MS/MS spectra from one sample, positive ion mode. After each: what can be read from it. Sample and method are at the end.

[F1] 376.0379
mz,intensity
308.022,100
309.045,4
[M+H]+ of C15H16Cl3N3O2; best candidate, uncertain: Prochloraz, CCCN(CCOc1c(Cl)cc(Cl)cc1Cl)C(=O)n1ccnc1. This scan alone may not settle the call. It comes off at 24.9 min. Energy setting: 35.
Ranked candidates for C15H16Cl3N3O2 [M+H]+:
Prochloraz, CCCN(CCOc1c(Cl)cc(Cl)cc1Cl)C(=O)n1ccnc1 68%
something else 32%

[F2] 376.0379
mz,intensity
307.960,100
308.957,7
Tentative composition C15H17Cl3N3O2+. This scan alone may not settle the call. Some main peaks are unassigned, so the spectrum may be mixed. It comes off at 25.0 min. Energy setting: 35.

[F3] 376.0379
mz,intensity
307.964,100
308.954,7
Tentative composition C15H17Cl3N3O2+. This scan alone may not settle the call. Some main peaks are unassigned, so the spectrum may be mixed. It comes off at 25.0 min. Energy setting: 35.

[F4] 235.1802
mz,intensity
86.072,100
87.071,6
Tentative composition C14H23N2O+. It comes off at 24.9 min. Energy setting: 35.

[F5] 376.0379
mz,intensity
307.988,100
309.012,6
[M+H]+ of C15H16Cl3N3O2; best candidate, uncertain: Prochloraz, CCCN(CCOc1c(Cl)cc(Cl)cc1Cl)C(=O)n1ccnc1. This scan alone may not settle the call. It comes off at 24.9 min. Energy setting: 35.
Ranked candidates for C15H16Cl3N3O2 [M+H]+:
Prochloraz, CCCN(CCOc1c(Cl)cc(Cl)cc1Cl)C(=O)n1ccnc1 68%
something else 32%

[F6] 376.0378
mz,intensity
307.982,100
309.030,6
Tentative composition C15H17Cl3N3O2+. This scan alone may not settle the call. It comes off at 24.9 min. Energy setting: 35.

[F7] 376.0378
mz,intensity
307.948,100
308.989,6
Tentative composition C15H17Cl3N3O2+. This scan alone may not settle the call. Some main peaks are unassigned, so the spectrum may be mixed. It comes off at 25.0 min. Energy setting: 35.

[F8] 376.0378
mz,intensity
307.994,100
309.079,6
Tentative composition C15H17Cl3N3O2+. This scan alone may not settle the call. Some main peaks are unassigned, so the spectrum may be mixed. It comes off at 25.1 min. Energy setting: 35.

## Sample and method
Species named by the depositors: Cucurbita maxima
Instrument: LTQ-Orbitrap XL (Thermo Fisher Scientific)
Run details: isolate: KDRI2022_SE67_CM0001; organism: Cucurbita maxima; treatment: boiled
Data set: LC-MS analysis of boiled squash
